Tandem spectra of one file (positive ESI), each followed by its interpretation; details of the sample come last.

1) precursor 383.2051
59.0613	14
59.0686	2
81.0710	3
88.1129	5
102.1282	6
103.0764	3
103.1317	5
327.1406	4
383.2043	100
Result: Best ion formula, uncertain: C18H32NaO7+. A better scan would help confirm this. Eluted at 11.4 min.

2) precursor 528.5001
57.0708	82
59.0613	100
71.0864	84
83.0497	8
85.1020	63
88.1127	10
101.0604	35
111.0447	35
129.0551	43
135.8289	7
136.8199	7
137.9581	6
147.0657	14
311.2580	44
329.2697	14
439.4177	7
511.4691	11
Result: Ion C32H66NO4+, likely [M+NH4]+ of C32H62O4; structure open. Class: Fatty Acyls. Eluted at 11.7 min.
Ranked candidates for C32H62O4 [M+NH4]+: bis(11-methyldodecyl) hexanedioate, CC(C)CCCCCCCCCCOC(=O)CCCCC(=O)OCCCCCCCCCCC(C)C, p=0.16; ditridecyl hexanedioate, CCCCCCCCCCCCCOC(=O)CCCCC(=O)OCCCCCCCCCCCCC, p=0.12; other, p=0.72
Peak assignments: 57.0708: C4H9+; 71.0864: C5H11+; 83.0497: C5H7O+; 85.1020: C6H13+; 101.0604: C5H9O2+; 111.0447: C6H7O2+; 129.0551: C6H9O3+; 147.0657: C6H11O4+; 329.2697: C19H37O4+; 439.4177: C28H55O3+ loss of C4H11NO

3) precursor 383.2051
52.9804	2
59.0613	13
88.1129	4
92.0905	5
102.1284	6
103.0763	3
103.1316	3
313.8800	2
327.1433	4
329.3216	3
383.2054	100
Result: Ion formula C18H32NaO7+; adduct and structure open. Another ion of the same compound would help confirm this. Eluted at 11.7 min.

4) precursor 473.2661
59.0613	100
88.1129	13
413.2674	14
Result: Fragments with one fitting formula: 88.1129 C5H14N+, 59.0613 C2H7N2+. Formula candidates: C26H37N2O6+ 0.35. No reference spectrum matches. Eluted at 11.8 min.

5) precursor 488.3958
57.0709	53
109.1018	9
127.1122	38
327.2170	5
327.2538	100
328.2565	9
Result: Best ion formula, uncertain: C27H54NO6+. Eluted at 11.8 min.
Peak assignments: 57.0709: C4H9+; 109.1018: C8H13+; 127.1122: C8H15O+; 327.2538: C19H35O4+

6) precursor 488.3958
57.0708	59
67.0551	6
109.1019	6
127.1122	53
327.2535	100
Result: Best ion formula, uncertain: C27H54NO6+. Eluted at 12.1 min.
Peak assignments: 57.0708: C4H9+; 67.0551: C5H7+; 109.1019: C8H13+; 127.1122: C8H15O+; 327.2535: C19H35O4+

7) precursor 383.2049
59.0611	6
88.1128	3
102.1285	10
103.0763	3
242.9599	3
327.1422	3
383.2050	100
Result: Ion formula C18H32NaO7+; adduct and structure open. Another ion of the same compound would help confirm this. Eluted at 12.2 min.

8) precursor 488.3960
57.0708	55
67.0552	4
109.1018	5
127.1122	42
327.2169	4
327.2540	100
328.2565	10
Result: Best ion formula, uncertain: C27H54NO6+. Eluted at 12.3 min.
Peak assignments: 57.0708: C4H9+; 67.0552: C5H7+; 109.1018: C8H13+; 127.1122: C8H15O+; 327.2540: C19H35O4+

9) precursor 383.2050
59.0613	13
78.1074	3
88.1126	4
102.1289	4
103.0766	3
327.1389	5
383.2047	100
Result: Ion formula C18H32NaO7+; adduct and structure open. Another ion of the same compound would help confirm this. Eluted at 12.4 min.

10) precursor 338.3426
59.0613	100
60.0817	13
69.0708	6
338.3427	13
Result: Best ion formula, uncertain: C22H44NO+. The call may need more than this one scan. Some main peaks are unassigned, so the spectrum may be mixed. Eluted at 12.5 min.

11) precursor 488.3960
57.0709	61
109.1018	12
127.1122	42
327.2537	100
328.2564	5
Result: Best ion formula, uncertain: C27H54NO6+. Eluted at 12.6 min.
Peak assignments: 57.0709: C4H9+; 109.1018: C8H13+; 127.1122: C8H15O+; 327.2537: C19H35O4+

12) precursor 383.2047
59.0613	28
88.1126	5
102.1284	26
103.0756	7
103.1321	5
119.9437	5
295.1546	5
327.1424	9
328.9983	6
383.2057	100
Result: Ion formula C18H32NaO7+; adduct and structure open. Another ion of the same compound would help confirm this. Eluted at 12.7 min.

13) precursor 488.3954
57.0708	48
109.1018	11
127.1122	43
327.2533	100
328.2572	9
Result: Best ion formula, uncertain: C27H54NO6+. Eluted at 12.8 min.
Peak assignments: 57.0708: C4H9+; 109.1018: C8H13+; 127.1122: C8H15O+

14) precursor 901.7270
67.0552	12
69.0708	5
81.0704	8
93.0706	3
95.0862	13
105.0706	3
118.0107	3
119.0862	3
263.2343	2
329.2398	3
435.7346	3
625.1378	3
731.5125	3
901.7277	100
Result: Best ion formula, uncertain: C57H98NaO6+. Eluted at 12.8 min.
Peak assignments: 67.0552: C5H7+; 69.0708: C5H9+; 81.0704: C6H9+; 93.0706: C7H9+; 95.0862: C7H11+; 105.0706: C8H9+; 119.0862: C9H11+; 901.7277: C57H98NaO6+ precursor

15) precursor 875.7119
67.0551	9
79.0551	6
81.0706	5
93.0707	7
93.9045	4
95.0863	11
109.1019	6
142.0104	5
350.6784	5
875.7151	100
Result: Ion C55H96NaO6+, likely [M+Na]+ of C55H96O6; structure open. Class: Glycerolipids. A better scan would help confirm this. Eluted at 12.8 min.
Peak assignments: 67.0551: C5H7+; 79.0551: C6H7+; 81.0706: C6H9+; 93.0707: C7H9+; 95.0863: C7H11+; 109.1019: C8H13+; 875.7151: C55H96NaO6+ precursor

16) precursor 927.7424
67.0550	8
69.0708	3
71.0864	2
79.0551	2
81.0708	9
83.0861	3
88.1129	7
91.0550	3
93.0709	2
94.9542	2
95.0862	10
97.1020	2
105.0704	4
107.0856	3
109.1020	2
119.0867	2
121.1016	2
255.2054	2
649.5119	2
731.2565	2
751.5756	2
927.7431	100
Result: Best ion formula, uncertain: C59H100NaO6+. Eluted at 12.9 min.
Peak assignments: 67.0550: C5H7+; 69.0708: C5H9+; 71.0864: C5H11+; 79.0551: C6H7+; 81.0708: C6H9+; 83.0861: C6H11+; 91.0550: C7H7+; 93.0709: C7H9+; 95.0862: C7H11+; 97.1020: C7H13+; 105.0704: C8H9+; 107.0856: C8H11+; 109.1020: C8H13+; 119.0867: C9H11+; 121.1016: C9H13+; 927.7431: C59H100NaO6+ precursor

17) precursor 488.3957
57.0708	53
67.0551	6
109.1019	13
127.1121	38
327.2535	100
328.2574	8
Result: Best ion formula, uncertain: C27H54NO6+. Eluted at 12.9 min.
Peak assignments: 57.0708: C4H9+; 67.0551: C5H7+; 109.1019: C8H13+; 127.1121: C8H15O+; 327.2535: C19H35O4+

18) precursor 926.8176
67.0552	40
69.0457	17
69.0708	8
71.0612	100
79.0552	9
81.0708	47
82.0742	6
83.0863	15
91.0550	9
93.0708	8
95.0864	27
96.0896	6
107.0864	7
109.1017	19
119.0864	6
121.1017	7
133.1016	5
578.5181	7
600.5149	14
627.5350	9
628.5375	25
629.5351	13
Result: Ion formula C59H108NO6+; adduct and structure open. Class: Glycerolipids. A better scan would help confirm this. Eluted at 13.0 min.
Peak assignments: 67.0552: C5H7+; 69.0708: C5H9+; 79.0552: C6H7+; 81.0708: C6H9+; 83.0863: C6H11+; 91.0550: C7H7+; 93.0708: C7H9+; 95.0864: C7H11+; 107.0864: C8H11+; 109.1017: C8H13+; 119.0864: C9H11+; 121.1017: C9H13+; 133.1016: C10H13+; 578.5181: C36H68NO4+; 600.5149: C39H68O4+•

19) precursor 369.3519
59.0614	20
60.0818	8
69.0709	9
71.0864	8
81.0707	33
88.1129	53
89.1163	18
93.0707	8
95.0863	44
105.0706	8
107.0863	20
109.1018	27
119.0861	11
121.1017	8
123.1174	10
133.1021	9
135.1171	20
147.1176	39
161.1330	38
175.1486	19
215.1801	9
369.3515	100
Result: Best ion formula, uncertain: C27H45+. Class: Steroids and steroid derivatives. Possibly formed in the source. Eluted at 13.0 min.
Peak assignments: 69.0709: C5H9+; 71.0864: C5H11+; 81.0707: C6H9+; 93.0707: C7H9+; 95.0863: C7H11+; 105.0706: C8H9+; 107.0863: C8H11+; 109.1018: C8H13+; 119.0861: C9H11+; 121.1017: C9H13+; 123.1174: C9H15+; 133.1021: C10H13+; 135.1171: C10H15+; 147.1176: C11H15+; 161.1330: C12H17+; 175.1486: C13H19+; 215.1801: C16H23+; 369.3515: C27H45+ precursor

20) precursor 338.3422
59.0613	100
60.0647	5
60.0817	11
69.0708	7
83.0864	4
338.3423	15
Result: Best ion formula, uncertain: C22H44NO+. The call may need more than this one scan. Some main peaks are unassigned, so the spectrum may be mixed. Eluted at 13.0 min.

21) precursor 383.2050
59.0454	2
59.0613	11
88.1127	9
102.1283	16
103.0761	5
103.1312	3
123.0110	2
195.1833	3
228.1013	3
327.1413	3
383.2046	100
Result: Ion formula C18H32NaO7+; adduct and structure open. Another ion of the same compound would help confirm this. Eluted at 13.1 min.

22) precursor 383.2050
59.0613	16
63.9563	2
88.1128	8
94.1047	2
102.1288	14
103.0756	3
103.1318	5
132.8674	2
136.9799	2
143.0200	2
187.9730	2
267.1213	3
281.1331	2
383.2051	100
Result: Best ion formula, uncertain: C18H32NaO7+. A better scan would help confirm this. Eluted at 13.3 min.

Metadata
Sample origin: Homo sapiens
Study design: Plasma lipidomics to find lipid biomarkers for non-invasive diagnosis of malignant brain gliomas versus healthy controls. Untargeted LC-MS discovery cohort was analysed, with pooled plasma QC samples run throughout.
Sample: extract: chloroform/methanol (2:1); method: positive mode (ESI+); material: plasma
Project: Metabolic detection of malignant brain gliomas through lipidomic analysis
Keywords: Malignant brain gliomas, Lipidomics
Repository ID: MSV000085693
